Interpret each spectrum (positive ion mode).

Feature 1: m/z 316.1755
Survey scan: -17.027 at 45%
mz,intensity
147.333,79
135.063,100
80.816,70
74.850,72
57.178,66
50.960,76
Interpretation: Best ion formula, uncertain: C15H26NO6+. A better scan would help confirm this. Some main peaks are unassigned, so the spectrum may be mixed. Retention time: 10.6 min. CE 30.

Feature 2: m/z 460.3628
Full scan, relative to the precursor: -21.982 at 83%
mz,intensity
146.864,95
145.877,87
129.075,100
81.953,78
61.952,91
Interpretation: Best ion formula, uncertain: C25H50NO6+. A better scan would help confirm this. Some main peaks are unassigned, so the spectrum may be mixed. Retention time: 10.6 min. CE 30.

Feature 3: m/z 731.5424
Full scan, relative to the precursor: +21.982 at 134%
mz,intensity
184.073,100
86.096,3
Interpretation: Best ion formula, uncertain: C40H77NO8P+. Retention time: 10.6 min. CE 30.

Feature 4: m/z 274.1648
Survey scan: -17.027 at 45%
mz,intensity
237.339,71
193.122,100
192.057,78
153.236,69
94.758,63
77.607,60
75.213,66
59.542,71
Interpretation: Best ion formula, uncertain: C13H24NO5+. A better scan would help confirm this. Some main peaks are unassigned, so the spectrum may be mixed. Retention time: 10.6 min. CE 30.

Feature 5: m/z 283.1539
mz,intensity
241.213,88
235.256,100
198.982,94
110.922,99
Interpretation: Best ion formula, uncertain: C15H23O5+. Some main peaks are unassigned, so the spectrum may be mixed. Retention time: 10.6 min. CE 30.

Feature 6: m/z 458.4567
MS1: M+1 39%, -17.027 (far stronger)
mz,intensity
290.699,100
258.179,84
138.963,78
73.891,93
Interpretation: Ion formula C28H60NO3+; adduct and structure open. Another ion of the same compound would help confirm this. Some main peaks are unassigned, so the spectrum may be mixed. Retention time: 10.6 min. CE 30.

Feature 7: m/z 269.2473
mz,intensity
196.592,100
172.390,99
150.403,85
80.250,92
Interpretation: Best ion formula, uncertain: C17H33O2+. A better scan would help confirm this. Some main peaks are unassigned, so the spectrum may be mixed. Retention time: 10.6 min. CE 30.

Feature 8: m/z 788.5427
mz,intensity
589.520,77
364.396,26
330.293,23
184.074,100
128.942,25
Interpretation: Likely formula C42H78NO10P ([M+H]+, ion C42H79NO10P+). Confidence 0.76. Retention time: 10.6 min. CE 30.
Peak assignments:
  589.520: C41H67NO+•
  184.074: C5H15NO4P+

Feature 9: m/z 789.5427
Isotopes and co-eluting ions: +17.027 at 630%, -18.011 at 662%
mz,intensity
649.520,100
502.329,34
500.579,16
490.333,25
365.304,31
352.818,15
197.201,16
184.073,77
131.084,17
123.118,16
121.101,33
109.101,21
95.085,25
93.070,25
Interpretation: Fragments with one fitting formula: 121.101 C9H13+, 109.101 C8H13+, 95.085 C7H11+. Formula: undetermined. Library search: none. Retention time: 10.6 min. CE 30.

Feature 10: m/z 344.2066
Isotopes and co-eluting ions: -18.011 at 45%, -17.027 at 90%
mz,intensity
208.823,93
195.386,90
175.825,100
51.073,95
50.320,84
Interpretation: Best ion formula, uncertain: C17H30NO6+. Another ion of the same compound would help confirm this. Some main peaks are unassigned, so the spectrum may be mixed. Retention time: 10.6 min. CE 30.

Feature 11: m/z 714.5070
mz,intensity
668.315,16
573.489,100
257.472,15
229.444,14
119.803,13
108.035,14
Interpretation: Best ion formula, uncertain: C39H73NO8P+. Retention time: 10.6 min. CE 30.

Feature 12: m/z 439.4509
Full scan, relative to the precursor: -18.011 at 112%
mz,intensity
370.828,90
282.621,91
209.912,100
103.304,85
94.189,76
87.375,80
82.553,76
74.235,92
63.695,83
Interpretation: Best ion formula, uncertain: C29H59O2+. Another ion of the same compound would help confirm this. Some main peaks are unassigned, so the spectrum may be mixed. Retention time: 10.6 min. CE 30.

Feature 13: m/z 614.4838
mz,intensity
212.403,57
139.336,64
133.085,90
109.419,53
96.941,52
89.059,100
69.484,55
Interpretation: Tentatively CCCCCCCCCCCCCOCCOCCOCCOCCOCCOCCOCCOCCOCCO or a related isomer (C31H64O10, [M+NH4]+). Some main peaks are unassigned, so the spectrum may be mixed. Retention time: 10.6 min. CE 30.

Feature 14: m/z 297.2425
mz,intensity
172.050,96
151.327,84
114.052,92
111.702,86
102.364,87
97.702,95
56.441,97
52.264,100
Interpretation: Best ion formula, uncertain: C18H33O3+. A better scan would help confirm this. Some main peaks are unassigned, so the spectrum may be mixed. The spectrum may be mixed. Retention time: 10.6 min. CE 30.

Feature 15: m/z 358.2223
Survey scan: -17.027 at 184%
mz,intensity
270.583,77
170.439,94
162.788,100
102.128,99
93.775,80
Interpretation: Best ion formula, uncertain: C18H32NO6+. Another ion of the same compound would help confirm this. Some main peaks are unassigned, so the spectrum may be mixed. Retention time: 10.6 min. CE 30.

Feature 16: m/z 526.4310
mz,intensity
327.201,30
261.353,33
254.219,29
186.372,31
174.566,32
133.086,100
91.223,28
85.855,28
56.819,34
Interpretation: Likely formula C27H56O8 ([M+NH4]+, ion C27H60NO8+). Some main peaks are unassigned, so the spectrum may be mixed. Retention time: 10.6 min. CE 30.

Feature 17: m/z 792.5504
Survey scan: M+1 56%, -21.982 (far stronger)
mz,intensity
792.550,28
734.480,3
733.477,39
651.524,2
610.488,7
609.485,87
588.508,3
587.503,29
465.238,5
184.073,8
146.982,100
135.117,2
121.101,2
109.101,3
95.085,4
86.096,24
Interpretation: Best ion formula, uncertain: C43H80NNaO8P+. Confidence 0.57. Retention time: 10.6 min. CE 30.
Peak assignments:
  792.550: C43H80NNaO8P+ (precursor)
  733.477: C40H71NaO8P+ (loss of C3H9N)
  587.503: C38H67O4+
  146.982: C2H5NaO4P+
  86.096: C5H12N+

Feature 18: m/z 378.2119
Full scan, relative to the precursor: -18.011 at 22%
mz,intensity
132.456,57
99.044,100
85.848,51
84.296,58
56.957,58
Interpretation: Ion formula C17H32NO8+; adduct and structure open. A better scan would help confirm this. Some main peaks are unassigned, so the spectrum may be mixed. Retention time: 10.6 min. CE 30.

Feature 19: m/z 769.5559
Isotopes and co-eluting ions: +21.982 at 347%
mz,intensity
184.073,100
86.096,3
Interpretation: Best ion formula, uncertain: C43H79NO8P+. Retention time: 10.6 min. CE 30.

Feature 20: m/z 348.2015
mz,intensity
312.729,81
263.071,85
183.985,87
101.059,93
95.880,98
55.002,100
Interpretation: Best ion formula, uncertain: C16H30NO7+. Another ion of the same compound would help confirm this. Some main peaks are unassigned, so the spectrum may be mixed. Retention time: 10.6 min. CE 30.

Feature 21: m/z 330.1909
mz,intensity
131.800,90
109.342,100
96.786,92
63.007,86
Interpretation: Best ion formula, uncertain: C16H28NO6+. A better scan would help confirm this. Some main peaks are unassigned, so the spectrum may be mixed. Retention time: 10.6 min. CE 30.

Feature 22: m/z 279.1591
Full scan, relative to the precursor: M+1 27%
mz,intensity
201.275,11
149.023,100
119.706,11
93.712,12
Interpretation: Ion formula C16H23O4+; adduct and structure open. Likely class: Benzene and substituted derivatives. A better scan would help confirm this. Confidence 0.98. Retention time: 10.6 min. CE 30.
Peak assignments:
  149.023: C8H5O3+ (loss of C8H18O)
Structure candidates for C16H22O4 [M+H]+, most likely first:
  Dibutyl phthalate, CCCCOC(=O)c1ccccc1C(=O)OCCCC: 0.23
  Octyl hydrogen phthalate, CCCCCCCCOC(=O)c1ccccc1C(=O)O: 0.05
  Diisobutyl phthalate, CC(C)COC(=O)c1ccccc1C(=O)OCC(C)C: 0.05
  something else: 0.67

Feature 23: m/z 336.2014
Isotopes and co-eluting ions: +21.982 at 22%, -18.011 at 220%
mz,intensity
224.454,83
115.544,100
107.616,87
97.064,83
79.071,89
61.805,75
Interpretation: Best ion formula, uncertain: C15H30NO7+. Another ion of the same compound would help confirm this. Some main peaks are unassigned, so the spectrum may be mixed. Retention time: 10.6 min. CE 30.

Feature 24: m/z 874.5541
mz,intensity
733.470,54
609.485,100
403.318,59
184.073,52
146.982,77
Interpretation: Best ion formula, uncertain: C47H82NNaO10P+. Another ion of the same compound would help confirm this. Confidence 0.69. Retention time: 10.6 min. CE 30.
Peak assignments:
  403.318: C24H44NaO3+
  146.982: C2H5NaO4P+

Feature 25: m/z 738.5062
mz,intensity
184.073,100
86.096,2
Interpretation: Best ion formula, uncertain: C41H73NO8P+. A better scan would help confirm this. Confidence 0.80. The spectrum may be mixed. Retention time: 10.7 min. CE 30.
Peak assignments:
  184.073: C5H15NO4P+

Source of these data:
Organism or sample type: Caenorhabditis elegans
Instrument: Thermo Orbitrap ID-X Tribrid
Genotype: wild type
Method: positive mode lipidomics, C18
Medium: NGM plates with OP50, 51 mM NaCl
Time: day 1 adult
Material: whole worms (day 1 adults)
Sample: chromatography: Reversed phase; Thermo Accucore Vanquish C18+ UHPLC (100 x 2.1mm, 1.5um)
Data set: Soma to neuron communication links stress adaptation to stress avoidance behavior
